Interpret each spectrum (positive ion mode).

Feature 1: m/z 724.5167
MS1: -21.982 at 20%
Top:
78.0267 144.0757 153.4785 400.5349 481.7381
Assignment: Tentative composition C35H75NNaO12+. Another ion of the same compound would help confirm this. Some main peaks are unassigned, so the spectrum may be mixed. tR 860 s. Energy setting: 30.

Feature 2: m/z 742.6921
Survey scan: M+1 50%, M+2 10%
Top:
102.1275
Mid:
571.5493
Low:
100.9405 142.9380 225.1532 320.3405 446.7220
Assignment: By mass alone: 102.1275 C6H16N+. Tentative formulas, best first: C45H92NO6+ 0.54. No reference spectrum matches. tR 861 s. Energy setting: 30.

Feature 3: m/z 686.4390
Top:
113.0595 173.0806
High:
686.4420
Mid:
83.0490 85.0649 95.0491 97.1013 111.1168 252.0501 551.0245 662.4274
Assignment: By mass alone: 173.0806 C8H13O4+, 113.0595 C6H9O2+, 111.1168 C8H15+, 97.1013 C7H13+, 95.0491 C6H7O+, 85.0649 C5H9O+, 83.0490 C5H7O+. Tentative formulas, best first: C41H61NNaO6+ 0.08. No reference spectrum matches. The spectrum may be mixed. tR 862 s. Energy setting: 30.

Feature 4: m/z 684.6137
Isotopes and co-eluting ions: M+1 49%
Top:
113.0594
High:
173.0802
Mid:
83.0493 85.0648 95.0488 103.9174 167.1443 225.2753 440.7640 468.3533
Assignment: Tentative composition C41H82NO6+. A better scan would help confirm this. Estimated probability 0.80. tR 861 s. Energy setting: 30.
Peak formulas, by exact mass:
  173.0802: C8H13O4+
  113.0594: C6H9O2+
  95.0488: C6H7O+
  85.0648: C5H9O+
  83.0493: C5H7O+

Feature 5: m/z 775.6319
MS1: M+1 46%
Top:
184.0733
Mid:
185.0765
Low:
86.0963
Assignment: Probably SM 38:1;O3, C43H88N2O7P, as [M]+. Estimated probability 0.85. tR 860 s. Energy setting: 30.
Peak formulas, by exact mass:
  184.0733: C5H15NO4P+

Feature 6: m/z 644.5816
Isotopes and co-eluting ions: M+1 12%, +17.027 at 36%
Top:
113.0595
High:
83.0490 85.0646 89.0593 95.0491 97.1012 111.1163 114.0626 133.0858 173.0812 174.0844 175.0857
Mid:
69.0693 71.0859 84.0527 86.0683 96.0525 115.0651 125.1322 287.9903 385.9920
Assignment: By mass alone: 133.0858 C6H13O3+, 125.1322 C9H17+, 113.0595 C6H9O2+, 111.1163 C8H15+, 97.1012 C7H13+, 95.0491 C6H7O+, 89.0593 C4H9O2+, 85.0646 C5H9O+, 83.0490 C5H7O+, 69.0693 C5H9+. No confident formula. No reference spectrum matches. tR 861 s. Energy setting: 30.

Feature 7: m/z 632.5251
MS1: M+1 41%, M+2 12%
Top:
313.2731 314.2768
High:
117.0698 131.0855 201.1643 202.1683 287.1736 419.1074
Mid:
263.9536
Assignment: Tentative composition C39H70NO5+. tR 861 s. Energy setting: 30.

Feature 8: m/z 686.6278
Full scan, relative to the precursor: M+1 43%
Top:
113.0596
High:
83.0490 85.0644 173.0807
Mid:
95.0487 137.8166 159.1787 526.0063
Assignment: Tentative formulas, best first: C41H84NO6+ 0.53. Top candidate: [M+NH4]+ of C41H80O6. If C41H84NO6+: main product ions: 173.0807 C8H13O4+, 113.0596 C6H9O2+, 95.0487 C6H7O+, 85.0644 C5H9O+, 83.0490 C5H7O+. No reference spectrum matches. tR 859 s. Energy setting: 30.

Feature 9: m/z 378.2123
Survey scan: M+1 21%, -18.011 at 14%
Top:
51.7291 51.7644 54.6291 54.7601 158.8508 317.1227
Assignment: Tentative composition C17H32NO8+. A better scan would help confirm this. Some main peaks are unassigned, so the spectrum may be mixed. tR 859 s. Energy setting: 30.

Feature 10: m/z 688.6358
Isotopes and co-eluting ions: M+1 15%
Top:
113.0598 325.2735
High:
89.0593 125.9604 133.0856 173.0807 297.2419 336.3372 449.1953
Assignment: By mass alone: 173.0807 C8H13O4+, 133.0856 C6H13O3+, 113.0598 C6H9O2+, 89.0593 C4H9O2+. No confident formula. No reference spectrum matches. tR 861 s. Energy setting: 30.

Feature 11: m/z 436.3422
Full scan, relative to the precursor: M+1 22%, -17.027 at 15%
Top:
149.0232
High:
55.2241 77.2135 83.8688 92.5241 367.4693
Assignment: Ion formula C26H46NO4+; adduct and structure open. A better scan would help confirm this. Some main peaks are unassigned, so the spectrum may be mixed. tR 860 s. Energy setting: 30.

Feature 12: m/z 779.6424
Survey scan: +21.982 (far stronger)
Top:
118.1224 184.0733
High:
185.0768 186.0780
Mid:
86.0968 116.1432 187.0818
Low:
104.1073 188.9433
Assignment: By mass alone: 118.1224 C6H16NO+, 116.1432 C7H18N+. No confident formula. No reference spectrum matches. tR 858 s. Energy setting: 30.

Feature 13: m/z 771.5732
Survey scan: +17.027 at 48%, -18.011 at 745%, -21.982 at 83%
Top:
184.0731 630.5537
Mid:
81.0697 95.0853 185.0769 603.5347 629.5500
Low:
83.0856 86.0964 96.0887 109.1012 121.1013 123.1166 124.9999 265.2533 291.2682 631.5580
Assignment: Ion formula C43H81NO8P+; adduct and structure open. Likely class: Glycerophospholipids. What was isolated is the M+1 isotope of that ion. Estimated probability 0.98. tR 858 s. Energy setting: 30.

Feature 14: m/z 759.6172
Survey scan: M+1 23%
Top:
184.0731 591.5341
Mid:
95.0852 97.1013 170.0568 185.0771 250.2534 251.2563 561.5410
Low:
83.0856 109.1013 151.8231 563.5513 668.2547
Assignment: By mass alone: 97.1013 C7H13+, 95.0852 C7H11+. No confident formula. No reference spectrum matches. tR 860 s. Energy setting: 30.

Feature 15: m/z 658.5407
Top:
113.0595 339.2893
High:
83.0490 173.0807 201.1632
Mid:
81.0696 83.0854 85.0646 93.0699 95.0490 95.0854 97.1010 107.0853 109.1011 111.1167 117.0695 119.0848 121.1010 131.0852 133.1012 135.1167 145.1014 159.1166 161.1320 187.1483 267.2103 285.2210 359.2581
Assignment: Tentative composition C41H72NO5+. The spectrum may be mixed. tR 862 s. Energy setting: 30.
Peak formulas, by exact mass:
  359.2581: C23H35O3+
  339.2893: C21H39O3+
  285.2210: C20H29O+
  267.2103: C20H27+
  201.1632: C15H21+
  187.1483: C14H19+
  173.0807: C8H13O4+
  161.1320: C12H17+
  159.1166: C12H15+
  145.1014: C11H13+
  135.1167: C10H15+
  133.1012: C10H13+
  131.0852: C10H11+
  121.1010: C9H13+
  119.0848: C9H11+
  117.0695: C9H9+
  113.0595: C6H9O2+
  111.1167: C8H15+
  109.1011: C8H13+
  107.0853: C8H11+
  97.1010: C7H13+
  95.0854: C7H11+
  95.0490: C6H7O+
  93.0699: C7H9+
  85.0646: C5H9O+
  83.0854: C6H11+
  83.0490: C5H7O+
  81.0696: C6H9+

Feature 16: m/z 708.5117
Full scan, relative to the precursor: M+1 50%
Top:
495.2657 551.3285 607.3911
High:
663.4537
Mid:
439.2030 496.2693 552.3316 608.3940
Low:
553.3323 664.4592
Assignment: Neutral losses: C2H7N to 663.4537. Tentative formulas, best first: C44H71NO4P+ 0.44. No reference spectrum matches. tR 857 s. Energy setting: 30.

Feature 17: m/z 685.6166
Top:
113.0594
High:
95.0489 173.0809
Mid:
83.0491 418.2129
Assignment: Tentative composition C41H82NO6+. What was isolated is the M+1 isotope of that ion. Estimated probability 0.76. The spectrum may be mixed. tR 860 s. Energy setting: 30.

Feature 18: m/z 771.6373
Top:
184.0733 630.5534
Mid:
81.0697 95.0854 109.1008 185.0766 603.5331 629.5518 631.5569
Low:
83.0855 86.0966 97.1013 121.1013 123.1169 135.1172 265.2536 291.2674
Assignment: By mass alone: 109.1008 C8H13+, 95.0854 C7H11+, 81.0697 C6H9+. No confident formula. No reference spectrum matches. The spectrum may be mixed. tR 860 s. Energy setting: 30.

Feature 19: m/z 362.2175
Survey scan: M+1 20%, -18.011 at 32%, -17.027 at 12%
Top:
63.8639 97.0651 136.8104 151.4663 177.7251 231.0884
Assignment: Tentative composition C17H32NO7+. A better scan would help confirm this. Some main peaks are unassigned, so the spectrum may be mixed. tR 858 s. Energy setting: 30.

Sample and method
Species: Caenorhabditis elegans
Acquired on: Thermo Orbitrap ID-X Tribrid
This injection: method: positive mode lipidomics, C18; medium: NGM plates with OP50, 51 mM NaCl; material: whole worms (day 1 adults); genotype: wild type; time: day 1 adult; sample source: C.Elegans tissue
Title: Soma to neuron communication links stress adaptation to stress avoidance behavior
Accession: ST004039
